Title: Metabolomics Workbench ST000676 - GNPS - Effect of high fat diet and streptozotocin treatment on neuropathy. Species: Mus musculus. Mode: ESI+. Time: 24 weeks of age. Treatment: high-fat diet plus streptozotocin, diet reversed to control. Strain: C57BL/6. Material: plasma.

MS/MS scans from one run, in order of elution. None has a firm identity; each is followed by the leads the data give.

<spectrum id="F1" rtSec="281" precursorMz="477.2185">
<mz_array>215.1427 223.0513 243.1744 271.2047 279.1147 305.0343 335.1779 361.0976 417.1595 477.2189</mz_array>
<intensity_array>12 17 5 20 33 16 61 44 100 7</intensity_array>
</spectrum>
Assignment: Formula candidates: C29H34O4P+ 0.69. The first would be C29H33O4P as [M+H]+. If C29H34O4P+: main product ions: 417.1595 C26H26O3P+, 361.0976 C22H18O3P+, 305.0343 C18H10O3P+, 271.2047 C19H27O+, 243.1744 C17H23O+, 223.0513 C11H12O3P+, 215.1427 C15H19O+. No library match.

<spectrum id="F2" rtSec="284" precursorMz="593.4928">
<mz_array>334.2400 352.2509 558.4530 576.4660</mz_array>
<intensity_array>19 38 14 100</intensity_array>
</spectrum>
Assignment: [M+NH4]+ of C32H65NO5S; a weak lead is Sulfobacin B, CC(C)CCCCCCCCCCCC(=O)NC(CS(=O)(=O)O)C(O)CCCCCCCCCCCC(C)C or something close to it. Likely class: Fatty Acyls. Estimated probability 0.59.
Annotated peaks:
- m/z 334.2400 C17H36NO3S+
- m/z 352.2509 C17H38NO4S+
- m/z 558.4530 C32H64NO4S+ (loss of H2O + NH3)
- m/z 576.4660 C32H66NO5S+ (loss of NH3)

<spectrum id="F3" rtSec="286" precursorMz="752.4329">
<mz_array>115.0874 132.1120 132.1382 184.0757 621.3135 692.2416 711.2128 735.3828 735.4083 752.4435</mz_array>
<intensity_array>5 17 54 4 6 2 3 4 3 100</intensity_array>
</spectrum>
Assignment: By mass alone: 132.1382 C7H18NO+, 132.1120 C5H14N3O+, 115.0874 C5H11N2O+. Formula candidates: C38H62N3O12+ 0.11. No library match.

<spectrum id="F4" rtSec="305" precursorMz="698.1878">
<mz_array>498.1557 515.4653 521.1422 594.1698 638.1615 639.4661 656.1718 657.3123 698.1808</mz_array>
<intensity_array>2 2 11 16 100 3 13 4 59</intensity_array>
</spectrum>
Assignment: Losses from the precursor: C2H2O to 656.1718, C2H4O2 to 638.1615. Formula candidates: C37H32NO13+ 0.12. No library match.

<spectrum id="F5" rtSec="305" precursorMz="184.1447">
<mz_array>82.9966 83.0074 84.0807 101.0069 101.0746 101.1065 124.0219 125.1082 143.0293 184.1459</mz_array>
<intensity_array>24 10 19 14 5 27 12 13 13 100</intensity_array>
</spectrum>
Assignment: Ion formula probably C9H18N3O+. This spectrum alone may not be enough to confirm it.

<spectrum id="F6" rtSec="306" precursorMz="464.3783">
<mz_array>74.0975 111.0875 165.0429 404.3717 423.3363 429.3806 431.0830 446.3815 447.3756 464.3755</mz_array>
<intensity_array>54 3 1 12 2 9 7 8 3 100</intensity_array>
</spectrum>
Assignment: Ion formula probably C28H50NO4+. Likely class: Steroids and steroid derivatives. This scan alone may not settle the call. Estimated probability 0.71.
Annotated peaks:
- m/z 74.0975 C4H12N+
- m/z 464.3755 C28H50NO4+ precursor

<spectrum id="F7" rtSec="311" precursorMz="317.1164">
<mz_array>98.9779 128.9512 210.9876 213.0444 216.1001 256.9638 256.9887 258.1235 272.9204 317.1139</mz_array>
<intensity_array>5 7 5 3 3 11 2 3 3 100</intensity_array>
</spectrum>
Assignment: Ion formula probably C16H22KO4+. This ion alone may not settle the call.

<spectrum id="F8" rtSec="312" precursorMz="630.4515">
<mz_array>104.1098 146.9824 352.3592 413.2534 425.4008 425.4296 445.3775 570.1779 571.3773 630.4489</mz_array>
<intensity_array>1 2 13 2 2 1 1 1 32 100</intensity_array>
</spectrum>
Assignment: Probably LPC 24:0, C32H66NO7P, as [M+Na]+. This ion alone may not settle the call. Estimated probability 0.74.
Annotated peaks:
- m/z 146.9824 C2H5NaO4P+
- m/z 352.3592 C23H46NO+
- m/z 571.3773 C29H57NaO7P+ (loss of C3H9N)
- m/z 630.4489 C32H66NNaO7P+ precursor

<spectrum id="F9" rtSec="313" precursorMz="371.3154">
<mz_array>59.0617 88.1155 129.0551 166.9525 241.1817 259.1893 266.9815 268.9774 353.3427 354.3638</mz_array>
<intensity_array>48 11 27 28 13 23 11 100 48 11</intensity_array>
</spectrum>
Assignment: Ion formula probably C22H43O4+. This scan alone may not settle the call.

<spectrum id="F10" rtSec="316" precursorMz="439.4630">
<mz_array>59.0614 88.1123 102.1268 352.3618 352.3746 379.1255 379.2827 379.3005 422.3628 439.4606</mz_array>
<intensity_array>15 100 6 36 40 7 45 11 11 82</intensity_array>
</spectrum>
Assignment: C28H59N2O+; most likely C28H59N2O as [M]+. No structure assigned.

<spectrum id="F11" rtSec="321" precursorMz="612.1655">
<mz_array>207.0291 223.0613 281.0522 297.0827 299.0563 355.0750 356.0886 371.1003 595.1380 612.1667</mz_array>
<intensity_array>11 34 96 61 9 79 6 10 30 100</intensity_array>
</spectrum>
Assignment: Likely siloxane background ion. Estimated probability 0.95.

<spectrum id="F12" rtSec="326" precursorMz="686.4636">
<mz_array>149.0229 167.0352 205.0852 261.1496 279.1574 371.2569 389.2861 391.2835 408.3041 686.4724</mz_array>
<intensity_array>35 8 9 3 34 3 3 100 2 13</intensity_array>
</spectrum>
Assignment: Ion formula probably C40H64NO8+. This ion alone may not settle the call. Estimated probability 0.73.
Annotated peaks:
- m/z 149.0229 C8H5O3+
- m/z 205.0852 C12H13O3+
- m/z 279.1574 C16H23O4+
- m/z 391.2835 C24H39O4+

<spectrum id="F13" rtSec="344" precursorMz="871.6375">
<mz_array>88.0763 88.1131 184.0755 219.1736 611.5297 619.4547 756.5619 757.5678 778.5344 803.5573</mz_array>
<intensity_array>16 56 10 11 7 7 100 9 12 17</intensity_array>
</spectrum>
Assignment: By mass alone: 88.1131 C5H14N+, 88.0763 C4H10NO+. No confident formula. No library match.

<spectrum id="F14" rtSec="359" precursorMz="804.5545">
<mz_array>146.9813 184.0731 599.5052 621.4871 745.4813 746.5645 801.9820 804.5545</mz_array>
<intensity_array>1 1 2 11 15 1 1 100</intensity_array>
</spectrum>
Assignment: C44H80NNaO8P+; most likely C44H80NO8P as [M+Na]+. No structure assigned. Likely class: Glycerophospholipids. Estimated probability 0.74.
Annotated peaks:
- m/z 146.9813 C2H5NaO4P+
- m/z 745.4813 C41H71NaO8P+ (loss of C3H9N)
- m/z 804.5545 C44H80NNaO8P+ precursor

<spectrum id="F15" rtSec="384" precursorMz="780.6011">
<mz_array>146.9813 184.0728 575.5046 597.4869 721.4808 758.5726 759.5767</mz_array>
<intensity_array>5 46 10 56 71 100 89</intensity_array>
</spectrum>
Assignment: Ion formula probably C42H84N3NaO6P+. This ion alone may not settle the call.

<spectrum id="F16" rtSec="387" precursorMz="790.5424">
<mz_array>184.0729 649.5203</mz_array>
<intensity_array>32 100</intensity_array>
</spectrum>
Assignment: Ion formula probably C45H77NO8P+. Likely class: Glycerophospholipids. Estimated probability 0.83.
Annotated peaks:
- m/z 184.0729 C5H15NO4P+
- m/z 649.5203 C43H69O4+

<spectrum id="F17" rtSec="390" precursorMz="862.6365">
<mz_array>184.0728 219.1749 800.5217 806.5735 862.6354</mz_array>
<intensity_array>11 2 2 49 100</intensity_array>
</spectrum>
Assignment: Ion formula probably C50H89NO8P+. Likely class: Glycerophospholipids. Estimated probability 0.68.
Annotated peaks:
- m/z 184.0728 C5H15NO4P+
- m/z 806.5735 C46H81NO8P+ (loss of C4H8)
- m/z 862.6354 C50H89NO8P+ precursor

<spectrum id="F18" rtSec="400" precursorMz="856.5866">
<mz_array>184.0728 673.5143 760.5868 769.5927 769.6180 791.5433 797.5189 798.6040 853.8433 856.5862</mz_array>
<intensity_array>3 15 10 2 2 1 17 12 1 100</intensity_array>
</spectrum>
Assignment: Ion formula probably C48H84NNaO8P+. This scan alone may not settle the call.

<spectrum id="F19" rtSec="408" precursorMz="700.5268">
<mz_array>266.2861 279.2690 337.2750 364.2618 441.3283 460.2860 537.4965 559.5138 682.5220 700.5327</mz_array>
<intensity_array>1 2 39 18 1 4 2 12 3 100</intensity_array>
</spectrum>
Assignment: Tentatively the lipid PE O-34:3 (C39H74NO7P, [M+H]+). Estimated probability 0.57.
Annotated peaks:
- m/z 279.2690 C19H35O+
- m/z 337.2750 C21H37O3+
- m/z 682.5220 C39H73NO6P+ (loss of H2O)
- m/z 700.5327 C39H75NO7P+ precursor

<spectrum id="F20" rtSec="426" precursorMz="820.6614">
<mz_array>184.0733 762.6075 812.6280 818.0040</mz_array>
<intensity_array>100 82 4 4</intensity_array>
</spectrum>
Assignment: Ion formula probably C47H92NNaO6P+. This ion alone may not settle the call. Estimated probability 0.63.
Annotated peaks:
- m/z 762.6075 C44H86NNaO5P+ (loss of C3H6O)

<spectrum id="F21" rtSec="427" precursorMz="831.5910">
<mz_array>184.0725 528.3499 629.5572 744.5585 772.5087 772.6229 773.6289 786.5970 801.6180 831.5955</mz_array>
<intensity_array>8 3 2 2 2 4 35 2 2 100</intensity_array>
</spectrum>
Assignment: Ion formula probably C49H84O8P+. This ion alone may not settle the call.

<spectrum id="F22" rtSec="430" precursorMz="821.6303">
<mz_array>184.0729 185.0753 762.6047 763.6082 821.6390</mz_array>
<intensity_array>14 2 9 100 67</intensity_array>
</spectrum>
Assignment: Ion formula probably C48H87NO7P+. The selected precursor is its M+1 isotope peak.

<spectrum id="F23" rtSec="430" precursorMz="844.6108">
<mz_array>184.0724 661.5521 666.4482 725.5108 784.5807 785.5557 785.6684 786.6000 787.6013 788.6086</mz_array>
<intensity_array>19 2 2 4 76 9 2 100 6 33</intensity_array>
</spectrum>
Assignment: C46H87NO10P+; most likely C46H86NO10P as [M+H]+. No structure assigned. Likely class: Glycerophospholipids. This scan alone may not settle the call. Estimated probability 0.89.
Annotated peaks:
- m/z 184.0724 C5H15NO4P+
- m/z 725.5108 C41H74O8P+
- m/z 784.5807 C44H83NO8P+ (loss of C2H4O2)
- m/z 786.6000 C44H85NO8P+ (loss of C2H2O2)

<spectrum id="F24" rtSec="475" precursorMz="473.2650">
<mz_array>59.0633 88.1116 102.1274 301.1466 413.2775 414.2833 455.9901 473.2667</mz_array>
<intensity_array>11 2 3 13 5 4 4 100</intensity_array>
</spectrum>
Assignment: By mass alone: 102.1274 C6H16N+, 88.1116 C5H14N+. No confident formula. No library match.

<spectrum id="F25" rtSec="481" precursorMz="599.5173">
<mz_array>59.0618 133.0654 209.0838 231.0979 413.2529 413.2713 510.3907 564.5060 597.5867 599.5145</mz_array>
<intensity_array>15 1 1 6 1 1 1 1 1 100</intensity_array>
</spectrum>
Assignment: Ion formula probably C38H67N2O3+. This ion alone may not settle the call.

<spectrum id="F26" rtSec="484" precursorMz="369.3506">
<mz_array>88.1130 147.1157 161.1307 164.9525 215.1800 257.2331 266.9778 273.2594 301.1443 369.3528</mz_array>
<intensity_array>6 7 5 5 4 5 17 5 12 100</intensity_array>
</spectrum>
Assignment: Composition C27H45+; not identified further.

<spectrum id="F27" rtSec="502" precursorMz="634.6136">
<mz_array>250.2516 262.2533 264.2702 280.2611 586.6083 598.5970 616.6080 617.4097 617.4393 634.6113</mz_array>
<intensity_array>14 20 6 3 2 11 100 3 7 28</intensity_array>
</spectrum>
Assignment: Composition C41H80NO3+; not identified further. This scan alone may not settle the call.

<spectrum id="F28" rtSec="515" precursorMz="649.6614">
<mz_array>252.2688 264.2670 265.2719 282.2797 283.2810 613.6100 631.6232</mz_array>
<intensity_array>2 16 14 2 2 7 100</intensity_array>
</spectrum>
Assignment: Formula candidates: C42H85N2O2+ 0.20. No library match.

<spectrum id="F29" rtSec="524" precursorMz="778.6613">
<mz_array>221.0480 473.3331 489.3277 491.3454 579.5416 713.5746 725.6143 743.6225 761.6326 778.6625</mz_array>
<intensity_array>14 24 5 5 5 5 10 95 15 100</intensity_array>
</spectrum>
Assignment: Losses from the precursor: NH3 to 761.6326, H2O + NH3 to 743.6225. No confident formula. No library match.

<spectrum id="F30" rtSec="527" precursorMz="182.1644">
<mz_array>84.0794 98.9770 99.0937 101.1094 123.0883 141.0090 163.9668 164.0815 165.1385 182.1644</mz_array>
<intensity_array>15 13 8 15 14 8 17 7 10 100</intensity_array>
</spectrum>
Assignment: Ion formula probably C10H20N3+. This spectrum alone may not be enough to confirm it.

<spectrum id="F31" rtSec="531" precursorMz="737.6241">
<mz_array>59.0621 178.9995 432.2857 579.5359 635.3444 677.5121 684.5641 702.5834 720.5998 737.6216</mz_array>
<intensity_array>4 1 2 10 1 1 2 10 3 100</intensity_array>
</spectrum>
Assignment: Ion formula probably C47H81N2O4+. This ion alone may not settle the call. Estimated probability 0.77.
Annotated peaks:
- m/z 579.5359 C37H71O4+
- m/z 702.5834 C47H76NO3+ (loss of H2O + NH3)
- m/z 737.6216 C47H81N2O4+ precursor

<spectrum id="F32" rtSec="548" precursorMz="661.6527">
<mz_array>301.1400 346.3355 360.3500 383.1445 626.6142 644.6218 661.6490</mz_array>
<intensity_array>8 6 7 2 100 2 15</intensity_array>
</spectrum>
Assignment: Likely inorganic or metal-containing ion. This scan alone may not settle the call. Estimated probability 0.60.

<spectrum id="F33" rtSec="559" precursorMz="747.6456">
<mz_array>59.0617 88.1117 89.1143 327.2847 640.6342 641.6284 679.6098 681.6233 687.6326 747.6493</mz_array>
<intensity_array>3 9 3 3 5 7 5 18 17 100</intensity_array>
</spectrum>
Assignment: By mass alone: 88.1117 C5H14N+. No confident formula. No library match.

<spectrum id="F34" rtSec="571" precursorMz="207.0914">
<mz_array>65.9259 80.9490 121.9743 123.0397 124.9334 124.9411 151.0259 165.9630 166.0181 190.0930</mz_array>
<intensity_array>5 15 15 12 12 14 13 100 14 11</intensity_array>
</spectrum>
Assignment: Likely inorganic or metal-containing ion. Estimated probability 0.80.
